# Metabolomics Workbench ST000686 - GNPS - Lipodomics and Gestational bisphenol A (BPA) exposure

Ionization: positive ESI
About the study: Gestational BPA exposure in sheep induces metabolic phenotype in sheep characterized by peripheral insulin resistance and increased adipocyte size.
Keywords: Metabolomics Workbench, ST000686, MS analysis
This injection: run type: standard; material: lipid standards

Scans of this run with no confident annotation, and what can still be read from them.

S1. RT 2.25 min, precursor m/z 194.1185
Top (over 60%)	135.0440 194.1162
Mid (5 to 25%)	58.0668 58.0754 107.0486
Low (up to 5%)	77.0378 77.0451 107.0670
[M]+ of C11H16NO2; a weak lead is (4-carboxyphenyl)methyl-trimethylazanium, C[N+](C)(C)Cc1ccc(C(=O)O)cc1 or something close to it. (p = 0.52).
Ranked candidates for C11H16NO2 [M]+: (4-carboxyphenyl)methyl-trimethylazanium, C[N+](C)(C)Cc1ccc(C(=O)O)cc1 0.34; (3-carboxyphenyl)methyl-trimethylazanium, C[N+](C)(C)Cc1cccc(C(=O)O)c1 0.06; not listed 0.60
Fragment ions: 107.0486 C7H7O+ (C4H9NO lost); 135.0440 C8H7O2+ (C3H9N lost); 194.1162 precursor

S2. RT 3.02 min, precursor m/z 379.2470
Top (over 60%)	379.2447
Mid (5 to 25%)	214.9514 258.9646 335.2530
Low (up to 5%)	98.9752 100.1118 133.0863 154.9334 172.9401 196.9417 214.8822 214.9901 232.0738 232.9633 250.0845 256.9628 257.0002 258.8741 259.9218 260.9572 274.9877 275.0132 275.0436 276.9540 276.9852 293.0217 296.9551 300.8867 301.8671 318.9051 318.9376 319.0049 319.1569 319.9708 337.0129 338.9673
Neutral losses: CO2 to 335.2530. By mass alone: 100.1118 C6H14N+.

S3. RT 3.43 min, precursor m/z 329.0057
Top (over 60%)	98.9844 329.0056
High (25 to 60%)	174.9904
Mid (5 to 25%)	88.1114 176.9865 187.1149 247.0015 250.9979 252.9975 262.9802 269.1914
By mass alone: 88.1114 C5H14N+. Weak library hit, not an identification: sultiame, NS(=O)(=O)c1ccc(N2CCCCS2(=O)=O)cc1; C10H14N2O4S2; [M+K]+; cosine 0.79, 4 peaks.

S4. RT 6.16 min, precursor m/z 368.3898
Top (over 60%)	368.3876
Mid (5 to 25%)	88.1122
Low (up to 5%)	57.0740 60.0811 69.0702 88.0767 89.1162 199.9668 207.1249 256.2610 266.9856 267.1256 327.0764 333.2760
By mass alone: 88.1122 C5H14N+, 69.0702 C5H9+, 60.0811 C3H10N+.

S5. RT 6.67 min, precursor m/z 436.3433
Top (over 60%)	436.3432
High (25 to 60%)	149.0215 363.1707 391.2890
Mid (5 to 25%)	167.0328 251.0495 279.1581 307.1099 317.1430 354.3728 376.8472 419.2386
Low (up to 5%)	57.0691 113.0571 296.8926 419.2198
Best ion formula, uncertain: C26H46NO4+.

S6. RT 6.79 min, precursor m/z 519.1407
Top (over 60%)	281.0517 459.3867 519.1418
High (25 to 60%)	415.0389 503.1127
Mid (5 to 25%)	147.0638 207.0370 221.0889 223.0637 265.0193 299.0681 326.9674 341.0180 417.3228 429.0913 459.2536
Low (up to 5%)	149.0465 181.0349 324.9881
Likely siloxane background ion. (p = 0.95)

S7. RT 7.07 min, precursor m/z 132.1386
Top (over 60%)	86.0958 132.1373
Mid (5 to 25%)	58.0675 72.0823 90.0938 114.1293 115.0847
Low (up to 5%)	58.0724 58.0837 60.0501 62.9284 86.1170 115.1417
Best ion formula, uncertain: C7H18NO+. The call may need more than this one scan. (p = 0.71).
Fragment ions: 86.0958 C5H12N+ (C2H6O lost); 132.1373 precursor

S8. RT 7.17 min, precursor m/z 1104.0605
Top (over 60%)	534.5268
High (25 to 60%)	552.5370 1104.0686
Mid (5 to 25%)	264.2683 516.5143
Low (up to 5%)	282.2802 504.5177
Best ion formula, uncertain: C70H139N2O6+. Much of the strong signal is not assigned to this ion.

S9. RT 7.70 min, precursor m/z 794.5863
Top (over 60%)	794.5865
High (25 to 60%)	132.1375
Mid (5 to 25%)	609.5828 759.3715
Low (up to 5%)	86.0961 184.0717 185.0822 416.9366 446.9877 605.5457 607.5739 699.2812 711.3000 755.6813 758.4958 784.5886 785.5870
By mass alone: 132.1375 C7H18NO+, 86.0961 C5H12N+.

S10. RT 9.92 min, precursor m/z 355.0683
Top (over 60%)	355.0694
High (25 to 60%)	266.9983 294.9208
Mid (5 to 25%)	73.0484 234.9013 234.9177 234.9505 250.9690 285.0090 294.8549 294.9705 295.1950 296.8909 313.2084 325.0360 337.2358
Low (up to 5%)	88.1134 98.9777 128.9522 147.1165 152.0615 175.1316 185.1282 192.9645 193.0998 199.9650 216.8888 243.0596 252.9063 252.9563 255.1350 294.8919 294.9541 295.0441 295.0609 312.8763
Likely siloxane background ion. (p = 0.95)

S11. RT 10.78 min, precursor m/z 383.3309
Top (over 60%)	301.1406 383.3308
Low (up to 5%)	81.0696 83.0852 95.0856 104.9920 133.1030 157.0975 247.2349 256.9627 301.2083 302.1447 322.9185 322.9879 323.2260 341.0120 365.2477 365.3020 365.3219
Best ion formula, uncertain: C27H43O+. The call may need more than this one scan.
